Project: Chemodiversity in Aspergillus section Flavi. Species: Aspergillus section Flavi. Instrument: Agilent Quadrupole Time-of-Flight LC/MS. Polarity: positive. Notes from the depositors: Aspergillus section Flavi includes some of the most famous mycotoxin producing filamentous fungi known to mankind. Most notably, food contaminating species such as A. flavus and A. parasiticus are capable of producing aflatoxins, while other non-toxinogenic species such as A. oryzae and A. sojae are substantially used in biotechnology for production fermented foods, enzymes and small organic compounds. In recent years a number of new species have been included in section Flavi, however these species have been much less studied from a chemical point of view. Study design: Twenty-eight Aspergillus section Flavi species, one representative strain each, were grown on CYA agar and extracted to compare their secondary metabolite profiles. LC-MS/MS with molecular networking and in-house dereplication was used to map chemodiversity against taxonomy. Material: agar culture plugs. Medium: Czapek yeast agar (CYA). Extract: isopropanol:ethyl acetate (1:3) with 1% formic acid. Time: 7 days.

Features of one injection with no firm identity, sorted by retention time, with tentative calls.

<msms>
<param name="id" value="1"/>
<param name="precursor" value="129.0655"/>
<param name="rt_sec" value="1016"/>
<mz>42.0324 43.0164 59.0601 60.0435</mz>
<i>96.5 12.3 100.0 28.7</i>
<ion>"" "" "C2H7N2+ (C3H2O2 lost)" "C2H6NO+ (C3H3NO lost)"</ion>
</msms>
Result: Ion C5H9N2O2+, likely [M+H]+ of C5H8N2O2; structure open. A better scan would help confirm this. (p = 0.78)

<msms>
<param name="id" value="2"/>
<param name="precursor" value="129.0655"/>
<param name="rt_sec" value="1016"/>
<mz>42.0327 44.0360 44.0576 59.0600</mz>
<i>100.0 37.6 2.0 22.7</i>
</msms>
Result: Ion C5H9N2O2+, likely [M+H]+ of C5H8N2O2; structure open.

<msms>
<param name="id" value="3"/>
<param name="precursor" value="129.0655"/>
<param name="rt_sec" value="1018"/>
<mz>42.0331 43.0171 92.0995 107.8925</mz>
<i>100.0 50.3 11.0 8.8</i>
<ion>"C2H4N+ (C3H5NO2 lost)" "C2H3O+ (C3H6N2O lost)" "" ""</ion>
</msms>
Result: Composition C5H9N2O2+; not identified further. A better scan would help confirm this. (p = 0.97)

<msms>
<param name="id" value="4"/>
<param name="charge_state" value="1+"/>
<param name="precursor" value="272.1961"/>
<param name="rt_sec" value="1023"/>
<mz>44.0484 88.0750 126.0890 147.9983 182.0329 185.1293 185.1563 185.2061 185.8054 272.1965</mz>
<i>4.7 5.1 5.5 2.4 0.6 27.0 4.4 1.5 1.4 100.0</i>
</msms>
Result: Best ion formula, uncertain: C13H26N3O3+. A better scan would help confirm this.

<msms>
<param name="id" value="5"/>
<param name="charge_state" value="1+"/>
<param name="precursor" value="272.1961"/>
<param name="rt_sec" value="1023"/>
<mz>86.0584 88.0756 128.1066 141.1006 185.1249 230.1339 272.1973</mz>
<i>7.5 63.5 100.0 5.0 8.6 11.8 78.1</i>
<ion>"" "C4H10NO+ (C9H16N2O2 lost)" "C7H14NO+ (C6H12N2O2 lost)" "" "" "" "precursor"</ion>
</msms>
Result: Ion C13H26N3O3+, likely [M+H]+ of C13H25N3O3; structure open. A better scan would help confirm this. (p = 0.73)

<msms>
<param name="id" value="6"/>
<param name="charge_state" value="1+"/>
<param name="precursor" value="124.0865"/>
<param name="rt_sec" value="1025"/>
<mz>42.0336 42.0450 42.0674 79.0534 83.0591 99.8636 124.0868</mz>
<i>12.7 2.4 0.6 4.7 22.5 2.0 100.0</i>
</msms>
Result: Composition C6H10N3+; not identified further. A better scan would help confirm this.

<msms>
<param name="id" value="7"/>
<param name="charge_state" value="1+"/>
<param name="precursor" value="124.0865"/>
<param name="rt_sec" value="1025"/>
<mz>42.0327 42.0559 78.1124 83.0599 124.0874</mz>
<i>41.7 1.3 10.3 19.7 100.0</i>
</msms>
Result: Composition C6H10N3+; not identified further.

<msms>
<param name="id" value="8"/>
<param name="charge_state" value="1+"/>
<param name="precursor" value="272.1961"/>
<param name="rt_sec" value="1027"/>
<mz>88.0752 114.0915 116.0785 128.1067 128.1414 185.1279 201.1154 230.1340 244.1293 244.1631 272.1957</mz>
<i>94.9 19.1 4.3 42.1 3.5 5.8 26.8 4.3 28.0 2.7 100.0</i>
<ion>"C4H10NO+ (C9H16N2O2 lost)" "C6H12NO+ (C7H14N2O2 lost)" "" "C7H14NO+ (C6H12N2O2 lost)" "" "C9H17N2O2+ (C4H9NO lost)" "" "" "" "" "precursor"</ion>
</msms>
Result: Ion C13H26N3O3+, likely [M+H]+ of C13H25N3O3; structure open. A better scan would help confirm this. (p = 0.73)

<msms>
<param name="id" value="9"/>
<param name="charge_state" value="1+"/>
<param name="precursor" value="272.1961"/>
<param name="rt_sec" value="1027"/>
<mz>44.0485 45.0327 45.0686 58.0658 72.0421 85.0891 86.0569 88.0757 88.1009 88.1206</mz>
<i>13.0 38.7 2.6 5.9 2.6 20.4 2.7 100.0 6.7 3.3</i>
<ion>"C2H6N+" "C2H5O+" "" "C3H8N+" "" "" "" "C4H10NO+ (C9H16N2O2 lost)" "" ""</ion>
</msms>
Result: Ion C13H26N3O3+, likely [M+H]+ of C13H25N3O3; structure open. A better scan would help confirm this. (p = 0.73)

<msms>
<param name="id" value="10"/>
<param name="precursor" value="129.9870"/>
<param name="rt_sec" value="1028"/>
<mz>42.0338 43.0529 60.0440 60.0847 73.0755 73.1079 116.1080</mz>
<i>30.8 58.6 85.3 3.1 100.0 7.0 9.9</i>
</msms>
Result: Unassigned.

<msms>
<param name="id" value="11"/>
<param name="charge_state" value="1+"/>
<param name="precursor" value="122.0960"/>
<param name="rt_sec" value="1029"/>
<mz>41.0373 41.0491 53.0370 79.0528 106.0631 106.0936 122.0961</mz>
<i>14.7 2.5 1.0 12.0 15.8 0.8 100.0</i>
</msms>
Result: Composition C8H12N+; not identified further.

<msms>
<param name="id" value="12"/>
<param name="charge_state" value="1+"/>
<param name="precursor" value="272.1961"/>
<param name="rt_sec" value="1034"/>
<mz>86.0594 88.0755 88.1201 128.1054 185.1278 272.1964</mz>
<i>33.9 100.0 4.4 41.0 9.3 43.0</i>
<ion>"C4H8NO+ (C9H18N2O2 lost)" "C4H10NO+ (C9H16N2O2 lost)" "" "" "C9H17N2O2+ (C4H9NO lost)" "precursor"</ion>
</msms>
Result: Ion C13H26N3O3+, likely [M+H]+ of C13H25N3O3; structure open. A better scan would help confirm this. (p = 0.72)

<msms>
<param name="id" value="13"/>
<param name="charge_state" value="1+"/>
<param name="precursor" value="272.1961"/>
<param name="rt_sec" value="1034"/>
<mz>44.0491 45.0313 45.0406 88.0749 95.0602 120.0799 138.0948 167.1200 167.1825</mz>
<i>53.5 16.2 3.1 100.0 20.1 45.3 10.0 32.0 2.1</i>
<ion>"C2H6N+" "" "" "C4H10NO+ (C9H16N2O2 lost)" "C5H7N2+ (C8H19NO3 lost)" "C8H10N+ (C5H16N2O3 lost)" "" "" ""</ion>
</msms>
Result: Ion C13H26N3O3+, likely [M+H]+ of C13H25N3O3; structure open. A better scan would help confirm this. (p = 0.72)

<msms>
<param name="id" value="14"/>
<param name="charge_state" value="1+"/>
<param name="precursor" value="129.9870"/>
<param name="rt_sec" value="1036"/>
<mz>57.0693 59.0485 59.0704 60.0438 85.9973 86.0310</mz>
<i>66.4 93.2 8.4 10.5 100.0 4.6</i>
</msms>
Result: Neutral losses: CO2 to 85.9973.

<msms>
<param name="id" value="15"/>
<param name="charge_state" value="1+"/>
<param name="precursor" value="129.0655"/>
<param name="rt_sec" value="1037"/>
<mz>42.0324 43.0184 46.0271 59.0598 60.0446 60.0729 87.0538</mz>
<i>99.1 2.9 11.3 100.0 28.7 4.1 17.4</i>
<ion>"" "" "" "C2H7N2+ (C3H2O2 lost)" "C2H6NO+ (C3H3NO lost)" "" ""</ion>
</msms>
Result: Composition C5H9N2O2+; not identified further. A better scan would help confirm this. (p = 0.96)
